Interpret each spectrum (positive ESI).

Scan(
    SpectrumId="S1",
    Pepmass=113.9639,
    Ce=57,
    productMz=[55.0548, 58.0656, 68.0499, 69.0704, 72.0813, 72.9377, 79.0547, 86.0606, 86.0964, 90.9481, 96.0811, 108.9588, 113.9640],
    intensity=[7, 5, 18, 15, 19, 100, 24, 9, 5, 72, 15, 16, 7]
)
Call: Likely iron adduct ion: FeC2H4NO+. It comes off at 0.7 min.

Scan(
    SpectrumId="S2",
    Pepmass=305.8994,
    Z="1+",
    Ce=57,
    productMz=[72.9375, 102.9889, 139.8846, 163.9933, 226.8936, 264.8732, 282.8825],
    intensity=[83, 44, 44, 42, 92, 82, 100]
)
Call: Reads as inorganic or metal-containing ion. It comes off at 0.6 min.

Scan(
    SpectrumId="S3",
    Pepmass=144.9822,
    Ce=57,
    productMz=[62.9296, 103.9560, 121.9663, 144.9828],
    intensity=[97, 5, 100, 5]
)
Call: Reads as inorganic or metal-containing ion. It comes off at 0.6 min.

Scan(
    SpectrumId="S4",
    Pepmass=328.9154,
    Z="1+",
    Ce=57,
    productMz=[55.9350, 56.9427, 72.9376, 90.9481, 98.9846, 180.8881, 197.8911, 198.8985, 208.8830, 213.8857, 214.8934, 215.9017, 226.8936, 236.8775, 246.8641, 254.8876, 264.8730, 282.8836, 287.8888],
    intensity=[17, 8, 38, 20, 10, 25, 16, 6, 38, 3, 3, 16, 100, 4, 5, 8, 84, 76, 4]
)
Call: Reads as inorganic or metal-containing ion. It comes off at 0.7 min.

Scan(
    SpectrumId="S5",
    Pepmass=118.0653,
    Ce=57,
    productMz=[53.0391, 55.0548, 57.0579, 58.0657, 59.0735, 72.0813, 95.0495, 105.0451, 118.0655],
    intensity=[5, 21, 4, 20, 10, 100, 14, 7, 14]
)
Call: The ion is C8H8N+. Much of the strong signal is not assigned to this ion. The spectrum may be mixed. It comes off at 0.7 min.

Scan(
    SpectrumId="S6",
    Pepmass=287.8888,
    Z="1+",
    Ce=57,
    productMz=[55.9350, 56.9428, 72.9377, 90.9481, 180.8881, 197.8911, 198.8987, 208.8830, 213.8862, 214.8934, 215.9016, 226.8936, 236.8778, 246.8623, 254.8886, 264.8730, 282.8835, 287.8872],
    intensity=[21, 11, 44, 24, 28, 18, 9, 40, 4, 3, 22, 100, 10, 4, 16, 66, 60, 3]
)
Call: Reads as inorganic or metal-containing ion. It comes off at 0.7 min.

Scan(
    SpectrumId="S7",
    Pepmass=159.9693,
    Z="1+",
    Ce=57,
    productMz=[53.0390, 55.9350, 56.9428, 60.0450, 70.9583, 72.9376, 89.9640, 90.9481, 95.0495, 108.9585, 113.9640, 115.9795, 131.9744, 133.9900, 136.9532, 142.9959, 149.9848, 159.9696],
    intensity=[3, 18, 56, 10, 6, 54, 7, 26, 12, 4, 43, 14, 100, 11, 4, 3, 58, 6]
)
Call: Reads as inorganic or metal-containing ion. It comes off at 0.7 min.

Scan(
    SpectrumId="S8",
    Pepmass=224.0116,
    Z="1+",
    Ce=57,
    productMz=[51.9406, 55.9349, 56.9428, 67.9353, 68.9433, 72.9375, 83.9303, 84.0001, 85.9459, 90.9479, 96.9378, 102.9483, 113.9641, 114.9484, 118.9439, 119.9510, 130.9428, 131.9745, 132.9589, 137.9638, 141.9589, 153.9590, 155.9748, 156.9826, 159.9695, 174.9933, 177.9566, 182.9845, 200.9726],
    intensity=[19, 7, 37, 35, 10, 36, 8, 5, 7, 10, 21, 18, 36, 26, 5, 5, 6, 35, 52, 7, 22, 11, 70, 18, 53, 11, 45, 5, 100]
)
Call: Reads as inorganic or metal-containing ion. It comes off at 0.7 min.

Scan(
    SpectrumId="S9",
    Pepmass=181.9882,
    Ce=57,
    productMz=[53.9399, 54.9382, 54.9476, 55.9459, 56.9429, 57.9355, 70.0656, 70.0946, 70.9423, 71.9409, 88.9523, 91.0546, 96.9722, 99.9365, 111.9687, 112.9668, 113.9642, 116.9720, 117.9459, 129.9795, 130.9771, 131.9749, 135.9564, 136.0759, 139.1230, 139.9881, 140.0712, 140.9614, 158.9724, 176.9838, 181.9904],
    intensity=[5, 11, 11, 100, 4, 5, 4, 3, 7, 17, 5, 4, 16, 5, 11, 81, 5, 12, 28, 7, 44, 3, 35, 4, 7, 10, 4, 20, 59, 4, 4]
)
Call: Reads as inorganic or metal-containing ion. It comes off at 0.6 min.

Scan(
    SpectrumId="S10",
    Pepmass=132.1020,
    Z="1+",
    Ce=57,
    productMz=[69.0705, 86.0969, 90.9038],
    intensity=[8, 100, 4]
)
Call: Neutral losses: CH2O2 to 86.0969. Likely formula C6H13NO2 ([M+H]+, ion C6H14NO2+). Class: Carboxylic acids and derivatives. It comes off at 0.6 min.
Possible structures for C6H13NO2 [M+H]+ (probability): Norleucine, CCCCC(N)C(=O)O: 30%; Leucine, CC(C)CC(N)C(=O)O: 7%; something else: 63%

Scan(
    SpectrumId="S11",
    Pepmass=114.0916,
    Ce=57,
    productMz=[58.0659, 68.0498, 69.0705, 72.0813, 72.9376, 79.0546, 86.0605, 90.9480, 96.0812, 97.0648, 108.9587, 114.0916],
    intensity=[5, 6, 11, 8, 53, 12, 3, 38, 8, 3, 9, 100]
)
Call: Likely formula C6H11NO ([M+H]+, ion C6H12NO+). The spectrum may be mixed. It comes off at 0.7 min.

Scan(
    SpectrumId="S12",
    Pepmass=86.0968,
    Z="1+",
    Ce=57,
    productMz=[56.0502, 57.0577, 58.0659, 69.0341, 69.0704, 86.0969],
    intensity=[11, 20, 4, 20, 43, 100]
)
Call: Neutral losses: NH3 to 69.0704, C2H4 to 58.0659. Likely formula C5H11N ([M+H]+, ion C5H12N+). It comes off at 0.7 min.
Possible structures for C5H11N [M+H]+ (probability): Piperidine, C1CCNCC1: 39%; 3-methylbutan-1-imine, CC(C)CC=N: 10%; 2-methylbutan-1-imine, CCC(C)C=N: 4%; something else: 47%

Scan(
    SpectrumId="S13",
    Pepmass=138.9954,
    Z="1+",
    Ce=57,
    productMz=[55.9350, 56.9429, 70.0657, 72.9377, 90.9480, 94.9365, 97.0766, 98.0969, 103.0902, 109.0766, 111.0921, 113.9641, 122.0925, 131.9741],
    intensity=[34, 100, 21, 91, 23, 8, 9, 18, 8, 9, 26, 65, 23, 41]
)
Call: Reads as inorganic or metal-containing ion. It comes off at 0.7 min.

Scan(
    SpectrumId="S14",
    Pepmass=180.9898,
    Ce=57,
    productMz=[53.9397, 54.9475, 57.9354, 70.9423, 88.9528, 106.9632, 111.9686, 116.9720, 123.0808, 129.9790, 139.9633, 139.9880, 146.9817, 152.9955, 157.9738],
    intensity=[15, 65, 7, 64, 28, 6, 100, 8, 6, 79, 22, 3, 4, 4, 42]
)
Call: Reads as inorganic or metal-containing ion. It comes off at 0.7 min.

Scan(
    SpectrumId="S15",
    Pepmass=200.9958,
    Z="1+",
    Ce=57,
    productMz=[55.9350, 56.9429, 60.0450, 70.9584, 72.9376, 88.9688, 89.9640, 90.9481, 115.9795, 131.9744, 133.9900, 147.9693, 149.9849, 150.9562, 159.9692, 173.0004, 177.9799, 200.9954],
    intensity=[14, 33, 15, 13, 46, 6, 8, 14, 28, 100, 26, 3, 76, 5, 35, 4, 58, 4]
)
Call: Reads as inorganic or metal-containing ion. It comes off at 0.7 min.

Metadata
Acquired on: Thermo Q Exactive HF hybrid Orbitrap
Run type: blank
Study: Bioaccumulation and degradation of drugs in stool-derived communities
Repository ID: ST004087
